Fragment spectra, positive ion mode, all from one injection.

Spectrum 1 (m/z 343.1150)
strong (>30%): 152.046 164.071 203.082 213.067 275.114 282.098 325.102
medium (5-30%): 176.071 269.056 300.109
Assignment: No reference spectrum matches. No formula scored well. Neutral losses: HNCO to 300.109. Small ions: 152.046 C6H6N3O2+. Elutes at 226 s.

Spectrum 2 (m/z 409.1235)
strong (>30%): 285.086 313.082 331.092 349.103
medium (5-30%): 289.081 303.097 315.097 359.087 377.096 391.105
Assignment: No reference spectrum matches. No formula scored well. Neutral losses: C2H4O2 to 349.103. Elutes at 230 s.

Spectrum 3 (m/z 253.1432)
strong (>30%): 235.132 [C14H19O3+ (H2O lost)] 253.144 [C14H21O4+ precursor]
medium (5-30%): 207.137 [C13H19O2+ (CH2O2 lost)]
weak (<5%): 123.080 [C8H11O+ (C6H10O3 lost)] 165.091 [C10H13O2+ (C4H8O2 lost)] 175.112 [C12H15O+ (C2H6O3 lost)] 189.127 [C13H17O+ (CH2O2 + H2O lost)] 193.122 [C12H17O2+ (C2H4O2 lost)] 217.123 [C14H17O2+ (2 H2O lost)] 235.096
Assignment: C14H21O4+; most likely C14H20O4 as [M+H]+. No structure assigned. Elutes at 231 s.

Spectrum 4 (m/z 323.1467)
strong (>30%): 323.145 [C15H24NaO6+ precursor]
medium (5-30%): 305.137 [C15H22NaO5+ (H2O lost)]
weak (<5%): 109.065 [C7H9O+] 136.061 147.080 [C10H11O+ (C5H13NaO5 lost)] 161.096 [C11H13O+ (C4H11NaO5 lost)] 162.042 163.111 260.060 278.071
Assignment: Best ion formula, uncertain: C15H24NaO6+. Elutes at 234 s.

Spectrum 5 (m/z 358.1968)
strong (>30%): 89.060 [C4H9O2+] 103.076 [C5H11O2+] 133.086 [C6H13O3+] 147.101 [C7H15O3+] 341.217
medium (5-30%): 86.097 [C5H12N+] 98.060 [C5H8NO+] 132.102 [C6H14NO2+] 177.112 [C8H17O4+ (C8H11N3O2 lost)] 199.108 [C9H15N2O3+ (C7H13NO3 lost)]
Assignment: Best ion formula, uncertain: C16H28N3O6+. Elutes at 237 s.

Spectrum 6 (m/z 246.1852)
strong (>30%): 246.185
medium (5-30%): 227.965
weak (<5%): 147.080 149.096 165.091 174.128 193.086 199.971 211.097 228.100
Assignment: Best ion formula, uncertain: C16H24NO+. Elutes at 247 s.

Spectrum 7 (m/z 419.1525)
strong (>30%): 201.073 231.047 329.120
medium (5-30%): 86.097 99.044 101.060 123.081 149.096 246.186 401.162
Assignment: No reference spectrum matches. No formula scored well. Small ions: 149.096 C10H13O+, 123.081 C8H11O+, 101.060 C5H9O2+, 99.044 C5H7O2+, 86.097 C5H12N+. Elutes at 249 s.

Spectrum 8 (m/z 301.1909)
strong (>30%): 242.141 [C15H18N2O+•] 258.136 [C15H18N2O2+•] 283.145
medium (5-30%): 98.097 [C6H12N+] 214.109 227.118 [C14H15N2O+ (C4H10O lost)] 240.125 242.117 [C15H16NO2+ (C3H9N lost)] 245.173 301.191 [C18H25N2O2+ precursor]
Assignment: C18H25N2O2+; most likely C18H24N2O2 as [M+H]+. No structure assigned. Elutes at 249 s.

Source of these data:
Source given for the study: environmental samples
Instrument: Q Exactive
Preparation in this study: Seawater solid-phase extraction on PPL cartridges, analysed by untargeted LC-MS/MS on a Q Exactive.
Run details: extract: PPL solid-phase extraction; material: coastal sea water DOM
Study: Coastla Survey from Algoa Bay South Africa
